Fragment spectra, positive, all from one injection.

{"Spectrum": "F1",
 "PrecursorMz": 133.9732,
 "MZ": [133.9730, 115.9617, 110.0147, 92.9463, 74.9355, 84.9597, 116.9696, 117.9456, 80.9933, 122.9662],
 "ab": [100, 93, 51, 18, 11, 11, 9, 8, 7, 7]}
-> Likely inorganic or metal-containing ion. Estimated probability 0.80. Eluted at 880 s.

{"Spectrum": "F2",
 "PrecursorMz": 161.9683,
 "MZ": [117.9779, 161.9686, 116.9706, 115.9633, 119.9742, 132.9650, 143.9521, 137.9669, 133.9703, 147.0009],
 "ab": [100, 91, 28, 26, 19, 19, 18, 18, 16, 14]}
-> Likely inorganic or metal-containing ion. Estimated probability 0.80. Eluted at 881 s.

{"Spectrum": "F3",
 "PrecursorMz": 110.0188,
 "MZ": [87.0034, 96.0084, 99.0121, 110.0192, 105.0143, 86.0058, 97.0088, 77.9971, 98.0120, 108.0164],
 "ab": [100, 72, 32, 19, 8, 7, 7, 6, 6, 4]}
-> Reads as magnesium adduct ion (MgC2H7O2Na+). Estimated probability 0.81. Eluted at 889 s.

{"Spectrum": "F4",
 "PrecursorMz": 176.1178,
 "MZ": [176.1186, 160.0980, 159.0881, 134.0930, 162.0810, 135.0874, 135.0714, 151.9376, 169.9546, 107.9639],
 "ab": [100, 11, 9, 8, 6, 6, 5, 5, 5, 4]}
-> Ion formula probably C10H14N3+. Eluted at 875 s.

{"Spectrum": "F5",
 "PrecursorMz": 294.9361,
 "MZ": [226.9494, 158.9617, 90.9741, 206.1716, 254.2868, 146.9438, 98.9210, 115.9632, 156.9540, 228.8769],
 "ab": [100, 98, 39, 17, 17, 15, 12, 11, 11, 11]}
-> Likely inorganic or metal-containing ion. Estimated probability 0.80. Eluted at 855 s.

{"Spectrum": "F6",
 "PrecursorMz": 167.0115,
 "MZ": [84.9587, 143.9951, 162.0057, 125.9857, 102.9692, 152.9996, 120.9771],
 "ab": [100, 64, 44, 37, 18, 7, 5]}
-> Likely inorganic or metal-containing ion. Estimated probability 0.80. Eluted at 883 s.

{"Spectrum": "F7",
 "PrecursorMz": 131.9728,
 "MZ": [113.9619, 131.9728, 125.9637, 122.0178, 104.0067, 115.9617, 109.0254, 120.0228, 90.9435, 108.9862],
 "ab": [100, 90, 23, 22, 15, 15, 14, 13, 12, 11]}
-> Reads as iron adduct ion (FeC2H6NO2+). A better scan would help confirm this. Estimated probability 0.93. Eluted at 888 s.

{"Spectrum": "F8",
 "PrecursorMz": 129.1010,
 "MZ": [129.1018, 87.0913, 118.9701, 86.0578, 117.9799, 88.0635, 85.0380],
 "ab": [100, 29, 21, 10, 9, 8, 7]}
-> Likely formula C6H12N2O ([M+H]+, ion C6H13N2O+). A better scan would help confirm this. Estimated probability 0.86. Eluted at 876 s.
Peak assignments: 85.0380 C3H5N2O+ (C3H8 lost); 87.0913 C4H11N2+ (C2H2O lost); 129.1018 precursor
Possible structures for C6H12N2O [M+H]+ (probability): 1-Acetylpiperazine, CC(=O)N1CCNCC1: 11%; none of these: 89%

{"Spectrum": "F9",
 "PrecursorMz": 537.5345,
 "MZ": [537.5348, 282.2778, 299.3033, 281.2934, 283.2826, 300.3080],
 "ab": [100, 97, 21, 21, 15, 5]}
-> [M+H]+ of C34H68N2O2; a weak lead is N-[2-(hexadecanoylamino)ethyl]hexadecanamide, CCCCCCCCCCCCCCCC(=O)NCCNC(=O)CCCCCCCCCCCCCCC or something close to it. Likely class: Fatty Acyls. Estimated probability 0.68. Eluted at 857 s.
Peak assignments: 281.2934 C18H37N2+; 282.2778 C18H36NO+; 299.3033 C18H39N2O+; 537.5348 precursor
Possible structures for C34H68N2O2 [M+H]+ (probability): N-[2-(hexadecanoylamino)ethyl]hexadecanamide, CCCCCCCCCCCCCCCC(=O)NCCNC(=O)CCCCCCCCCCCCCCC: 68%; none of these: 32%

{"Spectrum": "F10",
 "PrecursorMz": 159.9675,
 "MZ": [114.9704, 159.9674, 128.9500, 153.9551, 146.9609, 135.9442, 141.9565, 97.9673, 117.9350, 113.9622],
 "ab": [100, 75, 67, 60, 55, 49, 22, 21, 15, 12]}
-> Likely inorganic or metal-containing ion. Estimated probability 0.80. Eluted at 892 s.

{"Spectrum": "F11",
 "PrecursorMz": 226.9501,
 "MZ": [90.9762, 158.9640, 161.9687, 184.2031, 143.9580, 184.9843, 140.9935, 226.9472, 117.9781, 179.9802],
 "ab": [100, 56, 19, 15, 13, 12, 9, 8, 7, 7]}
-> Likely inorganic or metal-containing ion. Estimated probability 0.80. Eluted at 877 s.

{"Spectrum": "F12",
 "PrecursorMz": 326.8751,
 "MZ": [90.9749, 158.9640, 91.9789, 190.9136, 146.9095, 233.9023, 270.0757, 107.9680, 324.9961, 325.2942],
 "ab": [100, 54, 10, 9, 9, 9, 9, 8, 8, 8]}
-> Likely inorganic or metal-containing ion. A better scan would help confirm this. Estimated probability 0.70. Eluted at 873 s.

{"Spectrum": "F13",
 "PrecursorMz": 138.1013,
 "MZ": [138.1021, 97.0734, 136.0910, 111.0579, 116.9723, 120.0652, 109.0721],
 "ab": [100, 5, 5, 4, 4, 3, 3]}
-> Ion formula probably C7H12N3+. A better scan would help confirm this. Eluted at 877 s.

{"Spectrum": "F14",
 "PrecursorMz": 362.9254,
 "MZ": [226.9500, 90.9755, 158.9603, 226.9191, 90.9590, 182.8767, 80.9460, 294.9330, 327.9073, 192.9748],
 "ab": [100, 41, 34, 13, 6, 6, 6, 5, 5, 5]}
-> Likely inorganic or metal-containing ion. Estimated probability 0.80. Eluted at 872 s.

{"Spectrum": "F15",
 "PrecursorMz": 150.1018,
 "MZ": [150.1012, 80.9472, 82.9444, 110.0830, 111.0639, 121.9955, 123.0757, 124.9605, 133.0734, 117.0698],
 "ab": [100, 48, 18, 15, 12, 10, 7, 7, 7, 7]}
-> Ion formula probably C8H12N3+. A better scan would help confirm this. Eluted at 851 s.

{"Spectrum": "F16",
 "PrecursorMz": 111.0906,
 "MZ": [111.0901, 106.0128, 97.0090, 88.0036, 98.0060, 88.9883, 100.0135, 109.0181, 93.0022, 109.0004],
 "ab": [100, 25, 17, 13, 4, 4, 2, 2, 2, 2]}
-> Ion formula probably C6H11N2+. A better scan would help confirm this. Eluted at 877 s.

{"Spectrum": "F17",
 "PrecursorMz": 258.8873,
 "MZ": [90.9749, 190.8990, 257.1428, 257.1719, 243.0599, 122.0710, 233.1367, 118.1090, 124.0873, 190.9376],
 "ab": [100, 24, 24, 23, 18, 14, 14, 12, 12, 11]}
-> Reads as salt cluster ion (CH5O4Cl2Na3K+). A better scan would help confirm this. Estimated probability 0.94. Eluted at 853 s.

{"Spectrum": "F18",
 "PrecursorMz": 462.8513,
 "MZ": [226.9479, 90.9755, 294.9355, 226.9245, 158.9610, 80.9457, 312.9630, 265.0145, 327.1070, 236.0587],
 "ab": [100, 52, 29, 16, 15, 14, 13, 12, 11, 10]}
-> Likely inorganic or metal-containing ion. A better scan would help confirm this. Estimated probability 0.76. Eluted at 863 s.

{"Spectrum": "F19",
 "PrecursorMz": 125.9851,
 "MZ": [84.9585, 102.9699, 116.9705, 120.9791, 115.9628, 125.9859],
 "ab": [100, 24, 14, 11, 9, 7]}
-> Likely inorganic or metal-containing ion. Estimated probability 0.80. Eluted at 882 s.

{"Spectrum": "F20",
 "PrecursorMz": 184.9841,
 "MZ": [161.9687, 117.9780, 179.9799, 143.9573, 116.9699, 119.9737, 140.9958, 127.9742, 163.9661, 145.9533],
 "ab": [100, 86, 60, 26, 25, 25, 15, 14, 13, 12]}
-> Likely inorganic or metal-containing ion. Estimated probability 0.80. Eluted at 879 s.

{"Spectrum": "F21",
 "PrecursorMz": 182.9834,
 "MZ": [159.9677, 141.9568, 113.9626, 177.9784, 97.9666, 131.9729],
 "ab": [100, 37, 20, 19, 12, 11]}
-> Likely inorganic or metal-containing ion. Estimated probability 0.80. Eluted at 893 s.

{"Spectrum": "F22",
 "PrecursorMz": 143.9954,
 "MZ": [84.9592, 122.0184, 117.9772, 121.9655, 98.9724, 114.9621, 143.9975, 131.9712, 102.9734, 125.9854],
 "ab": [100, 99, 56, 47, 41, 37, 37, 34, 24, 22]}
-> Likely inorganic or metal-containing ion. Estimated probability 0.80. Eluted at 887 s.

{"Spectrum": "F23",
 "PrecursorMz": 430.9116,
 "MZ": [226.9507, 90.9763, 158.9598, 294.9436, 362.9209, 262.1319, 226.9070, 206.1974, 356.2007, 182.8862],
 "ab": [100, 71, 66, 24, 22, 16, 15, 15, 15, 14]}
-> Likely inorganic or metal-containing ion. A better scan would help confirm this. Estimated probability 0.75. Eluted at 869 s.

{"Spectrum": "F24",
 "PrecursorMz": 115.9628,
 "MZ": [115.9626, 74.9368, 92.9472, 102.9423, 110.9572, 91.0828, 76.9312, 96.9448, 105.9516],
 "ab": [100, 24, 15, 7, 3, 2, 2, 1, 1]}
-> Likely inorganic or metal-containing ion. Estimated probability 0.80. Eluted at 879 s.

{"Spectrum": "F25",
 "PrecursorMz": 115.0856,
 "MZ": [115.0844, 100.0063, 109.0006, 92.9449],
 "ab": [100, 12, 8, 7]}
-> The ion is C5H11N2O+. A better scan would help confirm this. Eluted at 872 s.

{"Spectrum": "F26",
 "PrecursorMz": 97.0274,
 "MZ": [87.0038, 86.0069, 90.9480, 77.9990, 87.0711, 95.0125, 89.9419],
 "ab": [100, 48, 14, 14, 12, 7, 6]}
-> Ion formula probably C5H5O2+. A better scan would help confirm this. Eluted at 888 s.

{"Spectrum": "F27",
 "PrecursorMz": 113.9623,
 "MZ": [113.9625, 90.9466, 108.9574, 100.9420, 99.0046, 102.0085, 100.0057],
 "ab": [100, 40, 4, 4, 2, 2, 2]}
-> Likely inorganic or metal-containing ion. A better scan would help confirm this. Estimated probability 0.76. Eluted at 886 s.

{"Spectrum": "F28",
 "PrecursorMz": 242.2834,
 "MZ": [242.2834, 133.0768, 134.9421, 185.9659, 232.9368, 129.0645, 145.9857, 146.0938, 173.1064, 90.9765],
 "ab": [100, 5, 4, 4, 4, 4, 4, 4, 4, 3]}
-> The ion is C16H36N+. A better scan would help confirm this. Eluted at 878 s.

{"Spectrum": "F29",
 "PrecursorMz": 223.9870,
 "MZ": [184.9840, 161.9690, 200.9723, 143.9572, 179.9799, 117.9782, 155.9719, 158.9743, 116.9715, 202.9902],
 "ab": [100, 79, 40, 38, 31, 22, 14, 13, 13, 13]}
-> Likely inorganic or metal-containing ion. Estimated probability 0.80. Eluted at 879 s.

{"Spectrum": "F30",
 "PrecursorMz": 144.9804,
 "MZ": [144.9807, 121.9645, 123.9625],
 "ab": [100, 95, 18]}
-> Likely inorganic or metal-containing ion. A better scan would help confirm this. Estimated probability 0.76. Eluted at 872 s.

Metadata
Species: Citrus sinensis
MS platform: maXis 4G
Preparation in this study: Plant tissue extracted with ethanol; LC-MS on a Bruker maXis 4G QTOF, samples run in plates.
Genotype: rootstock: Cleopatra Mandarin
Hlb disease rating: 3
Strain: Temple
Material: Roots
Study: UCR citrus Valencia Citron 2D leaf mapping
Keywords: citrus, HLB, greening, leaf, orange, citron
